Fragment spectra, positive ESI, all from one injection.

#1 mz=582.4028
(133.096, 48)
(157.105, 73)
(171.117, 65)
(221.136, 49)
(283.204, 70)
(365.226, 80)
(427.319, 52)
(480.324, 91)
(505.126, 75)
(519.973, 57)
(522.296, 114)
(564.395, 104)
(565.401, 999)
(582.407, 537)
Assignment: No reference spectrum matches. No formula scored well. Losses from the precursor: H2O to 564.395. Low-mass fragments fit 171.117 C13H15+. Retention time: 252 s.

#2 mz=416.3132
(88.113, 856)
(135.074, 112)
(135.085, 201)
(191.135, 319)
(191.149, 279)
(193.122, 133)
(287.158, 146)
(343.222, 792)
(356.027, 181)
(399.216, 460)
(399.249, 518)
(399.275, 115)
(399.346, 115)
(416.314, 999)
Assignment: Composition C26H42NO3+; not identified further. This scan alone may not settle the call. Retention time: 258 s.

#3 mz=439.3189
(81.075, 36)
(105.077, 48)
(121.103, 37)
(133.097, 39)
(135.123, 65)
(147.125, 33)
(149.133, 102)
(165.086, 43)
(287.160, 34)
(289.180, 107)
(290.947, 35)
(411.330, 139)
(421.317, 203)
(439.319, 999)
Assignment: Main product ions: 289.180 C18H25O3+, 149.133 C11H17+. Tentative composition C29H43O3+. Retention time: 258 s.

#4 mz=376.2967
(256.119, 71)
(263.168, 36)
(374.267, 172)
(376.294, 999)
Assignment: Tentative composition C22H43KNO+. This ion alone may not settle the call. Retention time: 265 s.

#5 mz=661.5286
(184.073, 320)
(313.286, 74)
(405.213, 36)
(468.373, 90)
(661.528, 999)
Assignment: Tentative composition C36H74N2O6P+. Confidence 0.53. Retention time: 279 s.

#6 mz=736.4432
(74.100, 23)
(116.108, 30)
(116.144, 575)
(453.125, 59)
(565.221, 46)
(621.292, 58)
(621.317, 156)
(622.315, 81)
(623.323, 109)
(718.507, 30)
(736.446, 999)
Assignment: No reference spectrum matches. No formula scored well. Low-mass fragments fit 116.144 C7H18N+, 116.108 C6H14NO+. Retention time: 279 s.

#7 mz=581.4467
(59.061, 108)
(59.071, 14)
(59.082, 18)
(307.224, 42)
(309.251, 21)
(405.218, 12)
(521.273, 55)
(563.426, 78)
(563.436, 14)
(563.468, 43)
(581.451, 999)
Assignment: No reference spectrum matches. No formula scored well. Losses from the precursor: H2O to 563.436. Low-mass fragments fit 59.061 C2H7N2+. Retention time: 284 s.

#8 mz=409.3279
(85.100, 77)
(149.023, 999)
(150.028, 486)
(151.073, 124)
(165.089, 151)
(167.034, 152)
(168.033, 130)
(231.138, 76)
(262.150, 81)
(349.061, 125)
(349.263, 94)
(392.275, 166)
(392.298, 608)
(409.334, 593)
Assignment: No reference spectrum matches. No formula scored well. Low-mass fragments fit 85.100 C6H13+. Retention time: 291 s.

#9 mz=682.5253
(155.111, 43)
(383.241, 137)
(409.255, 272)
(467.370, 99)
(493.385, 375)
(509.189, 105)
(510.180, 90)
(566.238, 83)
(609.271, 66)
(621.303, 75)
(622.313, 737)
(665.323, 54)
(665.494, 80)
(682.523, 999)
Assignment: Composition C39H72NO8+; not identified further. Retention time: 292 s.

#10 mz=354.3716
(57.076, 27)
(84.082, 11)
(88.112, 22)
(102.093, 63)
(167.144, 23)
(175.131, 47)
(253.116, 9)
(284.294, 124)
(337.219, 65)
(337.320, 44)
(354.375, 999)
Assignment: Fragments: 284.294 C18H38NO+, 167.144 C11H19O+, 102.093 C5H12NO+, 88.112 C5H14N+. [M+H]+ of C23H47NO; probably amylamine-C18:0, CCCCCCCCCCCCCCCCCC(=O)NCCCCC or a near isomer. Confidence 0.72. Retention time: 297 s.
Candidates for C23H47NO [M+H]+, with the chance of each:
amylamine-C18:0, CCCCCCCCCCCCCCCCCC(=O)NCCCCC, p=0.11
N-octadecylpentanamide, CCCCCCCCCCCCCCCCCCNC(=O)CCCC, p=0.07
N-pentan-3-yloctadecanamide, CCCCCCCCCCCCCCCCCC(=O)NC(CC)CC, p=0.06
N-(3-methylbutyl)octadecanamide, CCCCCCCCCCCCCCCCCC(=O)NCCC(C)C, p=0.04
something else, p=0.72

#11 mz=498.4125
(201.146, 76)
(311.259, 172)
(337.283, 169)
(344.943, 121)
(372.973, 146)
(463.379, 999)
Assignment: Tentative composition C29H56NO5+. Retention time: 298 s.

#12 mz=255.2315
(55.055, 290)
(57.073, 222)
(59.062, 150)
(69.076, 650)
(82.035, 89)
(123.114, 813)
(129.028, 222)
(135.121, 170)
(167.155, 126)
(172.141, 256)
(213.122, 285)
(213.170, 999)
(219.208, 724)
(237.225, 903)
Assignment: C16H31O2+; most likely C16H30O2 as [M+H]+. No structure assigned. Retention time: 299 s.

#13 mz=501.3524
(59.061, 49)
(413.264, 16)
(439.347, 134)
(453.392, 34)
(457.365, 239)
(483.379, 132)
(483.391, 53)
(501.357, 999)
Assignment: Tentative composition C29H50NaO5+. This ion alone may not settle the call. Retention time: 300 s.

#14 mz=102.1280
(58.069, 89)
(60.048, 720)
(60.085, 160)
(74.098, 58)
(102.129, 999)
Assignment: Tentative composition C6H16N+. Retention time: 302 s.

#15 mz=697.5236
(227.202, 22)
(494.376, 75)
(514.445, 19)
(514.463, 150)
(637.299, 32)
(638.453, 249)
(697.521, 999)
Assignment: Fragments: 638.453 C34H66NNaO6P+, 494.376 C27H54NNaO3P+, 227.202 C14H27O2+. Likely the lipid SM 32:1;O2 (C37H75N2O6P, [M+Na]+). Confidence 0.85. Retention time: 303 s.

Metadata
Source: Homo sapiens
Dose: 1 uM
Time: 7 days
Material: white adipose tissue
Method: positive ion mode
Title: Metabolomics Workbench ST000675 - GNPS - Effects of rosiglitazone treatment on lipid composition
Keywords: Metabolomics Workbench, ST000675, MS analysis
